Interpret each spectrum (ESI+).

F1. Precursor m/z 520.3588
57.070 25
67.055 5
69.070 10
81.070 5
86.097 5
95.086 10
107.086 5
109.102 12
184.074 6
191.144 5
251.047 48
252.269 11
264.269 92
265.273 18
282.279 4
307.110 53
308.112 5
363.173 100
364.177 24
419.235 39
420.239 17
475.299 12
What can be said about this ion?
By mass alone: 109.102 C8H13+, 95.086 C7H11+, 81.070 C6H9+, 69.070 C5H9+, 67.055 C5H7+, 57.070 C4H9+. Formula: undetermined. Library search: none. Eluted at 6.1 min.

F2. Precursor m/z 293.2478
67.055 71 C5H7+
69.070 13 C5H9+
81.070 100 C6H9+
91.054 11 C7H7+
93.070 19 C7H9+
95.086 90 C7H11+ loss of C12H22O2
97.101 11 C7H13+ loss of C12H20O2
107.086 18 C8H11+ loss of C11H22O2
109.102 57 C8H13+ loss of C11H20O2
119.086 11 C9H11+ loss of C10H22O2
121.102 25 C9H13+ loss of C10H20O2
123.117 28 C9H15+ loss of C10H18O2
133.102 14 C10H13+ loss of C9H20O2
135.117 19 C10H15+ loss of C9H18O2
137.133 11 C10H17+ loss of C9H16O2
147.117 21 C11H15+ loss of C8H18O2
151.112 16 C10H15O+ loss of C9H18O
161.133 18 C12H17+ loss of C7H16O2
165.128 10 C11H17O+ loss of C8H16O
179.143 10 C12H19O+ loss of C7H14O
243.211 13 C18H27+ loss of CH6O2
261.222 17 C18H29O+ loss of CH4O
Annotation?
Tentatively the lipid FA 18:3 methyl ester (C19H32O2, [M+H]+). Estimated probability 0.83. Eluted at 6.1 min.

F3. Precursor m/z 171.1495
55.055 6 C4H7+ loss of C5H12N2O
70.066 2
72.045 59 C3H6NO+ loss of C6H13N
83.086 14 C6H11+ loss of C3H8N2O
84.045 9 C4H6NO+ loss of C5H13N
86.097 23 C5H12N+ loss of C4H7NO
89.071 93 C3H9N2O+ loss of C6H10
90.074 3
112.076 5 C6H10NO+ loss of C3H9N
114.056 2
130.051 9
130.062 18
130.087 5
132.103 7
171.150 100 C9H19N2O+ precursor
What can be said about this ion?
Ion C9H19N2O+, likely [M+H]+ of C9H18N2O; structure open. Estimated probability 0.90. Eluted at 6.2 min.
Candidates for C9H18N2O [M+H]+, with the chance of each: 0.45 3-Cyclohexyl-1,1-dimethylurea, CN(C)C(=O)NC1CCCCC1; 0.55 something else

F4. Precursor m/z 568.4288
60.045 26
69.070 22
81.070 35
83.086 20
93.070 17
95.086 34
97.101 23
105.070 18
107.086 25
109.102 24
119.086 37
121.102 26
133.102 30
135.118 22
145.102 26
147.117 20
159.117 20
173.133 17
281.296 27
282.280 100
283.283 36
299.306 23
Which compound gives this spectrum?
By mass alone: 173.133 C13H17+, 159.117 C12H15+, 147.117 C11H15+, 145.102 C11H13+, 135.118 C10H15+, 133.102 C10H13+, 121.102 C9H13+, 119.086 C9H11+, 109.102 C8H13+, 107.086 C8H11+, 105.070 C8H9+, 97.101 C7H13+, 95.086 C7H11+, 93.070 C7H9+, 83.086 C6H11+, 81.070 C6H9+, 69.070 C5H9+, 60.045 C2H6NO+. Formula: undetermined. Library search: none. Eluted at 6.0 min.

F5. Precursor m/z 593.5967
81.070 3
95.086 3
109.102 2
282.280 3
309.327 30 C20H41N2+
310.311 100 C20H40NO+
311.314 22
327.337 20 C20H43N2O+
328.341 5
593.600 3 C38H77N2O2+ precursor
What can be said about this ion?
[M+H]+ of C38H76N2O2; probably CCCCCCCCCCCCCCCCCC(=O)NCCNC(=O)CCCCCCCCCCCCCCCCC or a near isomer. Estimated probability 0.75. Eluted at 5.9 min.
Candidates for C38H76N2O2 [M+H]+, with the chance of each: 0.75 CCCCCCCCCCCCCCCCCC(=O)NCCNC(=O)CCCCCCCCCCCCCCCCC; 0.25 something else

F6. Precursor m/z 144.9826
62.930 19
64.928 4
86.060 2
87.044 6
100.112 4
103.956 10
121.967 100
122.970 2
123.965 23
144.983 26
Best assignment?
Likely inorganic or metal-containing ion. Estimated probability 0.80. Eluted at 6.0 min.

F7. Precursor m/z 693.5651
57.034 12 C3H5O+
57.070 3 C4H9+
59.050 59 C3H7O+
60.045 4
69.070 3 C5H9+
81.070 7 C6H9+
83.086 4 C6H11+
87.044 14 C4H7O2+
89.060 3
95.086 4 C7H11+
99.081 5 C6H11O+
108.086 4
109.101 4 C8H13+
115.037 16 C3H8NaO3+
115.076 9 C6H11O2+
117.091 13 C6H13O2+
133.086 4
175.133 8 C9H19O3+
233.175 4 C12H25O4+
264.269 4
353.267 13 C19H38NaO4+
693.565 100 C40H78NaO7+ precursor
Identity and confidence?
Tentative composition C40H78NaO7+. Estimated probability 0.78. Eluted at 6.1 min.

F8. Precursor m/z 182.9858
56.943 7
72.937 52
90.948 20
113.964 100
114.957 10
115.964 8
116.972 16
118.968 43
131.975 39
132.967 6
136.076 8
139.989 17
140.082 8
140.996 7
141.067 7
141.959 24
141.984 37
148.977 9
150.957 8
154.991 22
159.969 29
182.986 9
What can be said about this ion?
Likely inorganic or metal-containing ion. Estimated probability 0.80. Eluted at 5.9 min.

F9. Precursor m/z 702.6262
55.055 6 C4H7+
57.034 13 C3H5O+
57.070 22 C4H9+
59.050 13 C3H7O+
67.055 10 C5H7+
69.070 11 C5H9+
71.086 22 C5H11+
75.044 9 C3H7O2+
81.070 23 C6H9+
83.086 17 C6H11+
85.101 15 C6H13+
95.086 34 C7H11+
97.101 16 C7H13+
109.102 19 C8H13+
111.117 6 C8H15+
123.117 9 C9H15+
137.133 4 C10H17+
184.074 5
239.237 7 C16H31O+
280.300 11 C19H38N+
313.274 100 C19H37O3+
314.278 21
What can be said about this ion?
Ion C41H84NO7+, likely [M+NH4]+ of C41H80O7; structure open. Estimated probability 0.72. Eluted at 6.0 min.

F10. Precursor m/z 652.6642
57.070 13 C4H9+
59.050 32 C3H7O+
60.045 62 C2H6NO+
67.055 20 C5H7+
69.070 16 C5H9+
70.066 16 C4H8N+
81.070 32 C6H9+
83.086 21 C6H11+
95.086 37 C7H11+
97.101 16 C7H13+
109.102 21 C8H13+
119.086 23 C9H11+
238.253 54 C16H32N+
256.264 100 C16H34NO+
257.267 14
274.275 12 C16H36NO2+
282.279 19 C18H36NO+
284.295 22 C18H38NO+
396.420 37 C26H54NO+
397.424 13
634.651 75 C42H84NO2+ loss of H2O
635.654 37
Best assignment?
Tentatively the lipid Cer 42:0;O2 (C42H85NO3, [M+H]+). Estimated probability 0.54. Eluted at 6.2 min.

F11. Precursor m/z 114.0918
54.034 5 C3H4N+ loss of C3H8O
56.050 4 C3H6N+ loss of C3H6O
58.066 6 C3H8N+ loss of C3H4O
59.037 16
59.061 5
67.030 4
68.050 7 C4H6N+ loss of C2H6O
69.070 6 C5H9+ loss of CH3NO
70.066 36 C4H8N+ loss of C2H4O
72.045 7 C3H6NO+ loss of C3H6
72.081 14 C4H10N+ loss of C2H2O
73.076 9
74.048 4
74.060 12 C3H8NO+ loss of C3H4
74.097 16
83.061 41
83.086 4
86.060 5 C4H8NO+ loss of C2H4
96.045 6
96.081 5 C6H10N+ loss of H2O
97.076 4
114.092 100 C6H12NO+ precursor
Annotation?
Ion C6H12NO+, likely [M+H]+ of C6H11NO; structure open. Estimated probability 0.76. Eluted at 6.2 min.
Candidates for C6H11NO [M+H]+, with the chance of each: 0.48 Caprolactam, OC1=NCCCCC1; 0.06 3-iminohexan-2-one, CCCC(=N)C(C)=O; 0.46 something else

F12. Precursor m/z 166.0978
82.053 3
83.024 3
83.061 6 C4H7N2+ loss of C4H5NO
84.045 3
109.076 3
120.081 13
124.087 100 C6H10N3+ loss of C2H2O
125.072 7 C6H9N2O+ loss of C2H3N
125.083 46
125.090 15
126.023 2
126.067 14 C5H8N3O+ loss of C3H4
149.071 6 C8H9N2O+ loss of NH3
150.067 5 C7H8N3O+ loss of CH4
150.103 4
166.098 11 C8H12N3O+ precursor
Annotation?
Ion C8H12N3O+, likely [M+H]+ of C8H11N3O; structure open. Estimated probability 0.87. Eluted at 6.1 min.
Candidates for C8H11N3O [M+H]+, with the chance of each: 0.09 N-(2,5-dimethylpyrimidin-4-yl)acetamide, CC(=O)Nc1nc(C)ncc1C (in silico); 0.04 CC(=O)Nc1cnc(C)nc1C (in silico); 0.04 CC(=O)Nc1nc(C)cnc1C (in silico); 0.83 something else

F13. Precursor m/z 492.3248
57.070 17 C4H9+
251.047 58 C12H12O4P+
252.051 7
307.110 67 C16H20O4P+ loss of C12H27N
308.113 14
363.173 100 C20H28O4P+ loss of C8H19N
364.176 21
365.169 3
419.235 38 C24H36O4P+ loss of C4H11N
420.239 12
475.298 12 C28H44O4P+ loss of NH3
476.301 4
Which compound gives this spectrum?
Tentatively bis(2,4-ditert-butylphenyl) hydrogen phosphate, CC(C)(C)c1ccc(OP(=O)(O)Oc2ccc(C(C)(C)C)cc2C(C)(C)C)c(C(C)(C)C)c1 (C28H43O4P, [M+NH4]+). Estimated probability 0.64. Eluted at 6.2 min.
Candidates for C28H43O4P [M+NH4]+, with the chance of each: 0.64 bis(2,4-ditert-butylphenyl) hydrogen phosphate, CC(C)(C)c1ccc(OP(=O)(O)Oc2ccc(C(C)(C)C)cc2C(C)(C)C)c(C(C)(C)C)c1; 0.04 bis(2,6-ditert-butylphenyl) hydrogen phosphate, CC(C)(C)c1cccc(C(C)(C)C)c1OP(=O)(O)Oc1c(C(C)(C)C)cccc1C(C)(C)C; 0.03 bis(3,5-ditert-butylphenyl) hydrogen phosphate, CC(C)(C)c1cc(OP(=O)(O)Oc2cc(C(C)(C)C)cc(C(C)(C)C)c2)cc(C(C)(C)C)c1; 0.29 something else

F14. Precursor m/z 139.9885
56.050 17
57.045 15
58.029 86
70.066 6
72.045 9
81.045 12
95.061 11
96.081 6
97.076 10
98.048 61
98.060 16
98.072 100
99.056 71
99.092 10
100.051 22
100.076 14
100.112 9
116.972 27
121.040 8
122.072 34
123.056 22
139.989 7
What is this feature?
Formula: undetermined. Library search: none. Eluted at 6.1 min.

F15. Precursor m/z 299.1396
57.070 3 C4H9+
62.061 5 C2H8NO+
69.070 4 C5H9+
81.070 3 C6H9+
83.086 3 C6H11+
95.086 4 C7H11+
109.102 4 C8H13+ loss of C9H6N2O3
133.102 2 C10H13+ loss of C7H6N2O3
211.123 3 C14H15N2+ loss of C3H4O3
212.131 3 C14H16N2+•
225.102 5 C14H13N2O+ loss of C3H6O2
239.118 5 C15H15N2O+ loss of C2H4O2
240.126 4 C15H16N2O+•
253.195 3
254.118 2 C16H16NO2+ loss of CH3NO
255.113 19 C15H15N2O2+ loss of C2H4O
255.211 3
257.129 6 C15H17N2O2+ loss of C2H2O
271.144 19 C16H19N2O2+ loss of CO
272.148 3
284.116 4 C16H16N2O3+•
299.139 100 C17H19N2O3+ precursor
What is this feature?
Tentative composition C17H19N2O3+. Estimated probability 0.66. Eluted at 5.9 min.

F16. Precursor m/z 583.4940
67.055 25 C5H7+
69.070 64 C5H9+
81.070 62 C6H9+
83.086 62 C6H11+
95.086 70 C7H11+
97.101 78 C7H13+
107.086 21 C8H11+
109.102 41 C8H13+
111.117 39 C8H15+
119.086 22 C9H11+
121.102 62 C9H13+
123.117 24 C9H15+
133.102 35 C10H13+
135.117 58 C10H15+
147.117 31 C11H15+
161.133 29 C12H17+
217.195 100 C16H25+
235.206 100 C16H27O+
253.217 51 C16H29O2+
285.243 48 C17H33O3+
286.132 26
299.139 91
Which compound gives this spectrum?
Tentative composition C35H67O6+. This ion alone may not settle the call. Estimated probability 0.86. Eluted at 6.0 min.

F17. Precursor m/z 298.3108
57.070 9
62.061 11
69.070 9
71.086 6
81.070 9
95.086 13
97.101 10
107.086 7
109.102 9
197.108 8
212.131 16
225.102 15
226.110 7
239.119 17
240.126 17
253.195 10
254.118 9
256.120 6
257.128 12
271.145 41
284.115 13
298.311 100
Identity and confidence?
Tentative composition C19H40NO+. This scan alone may not settle the call. Eluted at 5.9 min.

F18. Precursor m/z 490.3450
57.070 12 C4H9+
81.070 3
95.086 4 C7H11+
109.102 4
133.102 3
249.068 15 C13H14O3P+
251.047 4
265.062 5
305.130 37 C17H22O3P+ loss of C12H27N
306.134 10
307.110 4
321.125 5
322.130 4
361.193 100 C21H30O3P+ loss of C8H19N
362.197 25
363.172 5
377.188 7
378.191 6
417.256 44 C25H38O3P+ loss of C4H11N
418.259 12
473.319 30 C29H46O3P+ loss of NH3
474.321 8
Annotation?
Tentative composition C29H49NO3P+. This scan alone may not settle the call. Estimated probability 0.77. Eluted at 6.0 min.
Candidates for C29H45O3P [M+NH4]+, with the chance of each: 0.29 bis(2,4-ditert-butylphenyl) methyl phosphite, COP(Oc1ccc(C(C)(C)C)cc1C(C)(C)C)Oc1ccc(C(C)(C)C)cc1C(C)(C)C; 0.08 CC(C)(C)c1ccc(OP(C)(=O)Oc2ccc(C(C)(C)C)cc2C(C)(C)C)c(C(C)(C)C)c1; 0.63 something else

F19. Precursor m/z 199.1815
56.050 2
72.045 7 C3H6NO+ loss of C8H17N
74.097 100 C4H12N+ loss of C7H11NO
75.100 4
83.086 8 C6H11+ loss of C5H12N2O
94.065 5 C6H8N+ loss of C5H15NO
100.076 34 C5H10NO+ loss of C6H13N
102.092 6 C5H12NO+ loss of C6H11N
107.049 15 C7H7O+ loss of C4H16N2
112.051 2
117.960 2
126.067 5
158.154 36 C9H20NO+ loss of C2H3N
159.067 5
159.158 5
199.181 43 C11H23N2O+ precursor
What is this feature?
Tentative composition C11H23N2O+. Estimated probability 0.87. Eluted at 6.2 min.

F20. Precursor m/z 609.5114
67.055 51 C5H7+
69.070 22 C5H9+
81.070 95 C6H9+
83.086 24 C6H11+
93.070 24 C7H9+
95.086 100 C7H11+
107.086 21 C8H11+
109.102 62 C8H13+
121.102 36 C9H13+
123.117 30 C9H15+
135.117 27 C10H15+
147.117 26 C11H15+
161.133 22 C12H17+
243.211 22 C18H27+
261.222 37 C18H29O+
279.233 47 C18H31O2+
281.295 30
282.280 89
299.307 20
309.327 27
310.311 90
327.337 21
Annotation?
Tentative composition C37H69O6+. Estimated probability 0.74. Eluted at 6.1 min.

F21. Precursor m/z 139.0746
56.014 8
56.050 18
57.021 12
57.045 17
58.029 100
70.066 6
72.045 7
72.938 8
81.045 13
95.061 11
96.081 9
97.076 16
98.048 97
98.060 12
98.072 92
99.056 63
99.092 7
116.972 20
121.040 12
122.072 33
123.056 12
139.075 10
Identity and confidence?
By mass alone: 123.056 C6H7N2O+, 122.072 C6H8N3+, 99.056 C4H7N2O+, 98.072 C4H8N3+, 98.060 C5H8NO+, 97.076 C5H9N2+, 95.061 C5H7N2+, 81.045 C4H5N2+, 72.045 C3H6NO+, 70.066 C4H8N+. Formula: undetermined. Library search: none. Eluted at 6.0 min.

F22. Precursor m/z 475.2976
57.070 20 C4H9+
81.070 4
251.047 91 C12H12O4P+
252.051 14
307.110 81 C16H20O4P+ loss of C12H24
308.113 14
363.173 100 C20H28O4P+ loss of C8H16
364.176 24
419.236 13 C24H36O4P+ loss of C4H8
420.240 4
What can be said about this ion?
Ion C28H44O4P+, likely [M+H]+ of C28H43O4P; structure open. Estimated probability 0.90. Eluted at 6.1 min.
Candidates for C28H43O4P [M+H]+, with the chance of each: 0.30 bis(2,4-ditert-butylphenyl) hydrogen phosphate, CC(C)(C)c1ccc(OP(=O)(O)Oc2ccc(C(C)(C)C)cc2C(C)(C)C)c(C(C)(C)C)c1; 0.07 bis(2,6-ditert-butylphenyl) hydrogen phosphate, CC(C)(C)c1cccc(C(C)(C)C)c1OP(=O)(O)Oc1c(C(C)(C)C)cccc1C(C)(C)C; 0.04 CC(C)(C)CC(C)(C)c1ccc(OP(=O)(O)Oc2ccc(C(C)(C)CC(C)(C)C)cc2)cc1; 0.03 bis(3,5-ditert-butylphenyl) hydrogen phosphate, CC(C)(C)c1cc(OP(=O)(O)Oc2cc(C(C)(C)C)cc(C(C)(C)C)c2)cc(C(C)(C)C)c1; 0.56 something else

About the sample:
Organism or sample type: Mus musculus
Mass spectrometer: Q-Exactive
Material: feces
Study: assorted dataset
Repository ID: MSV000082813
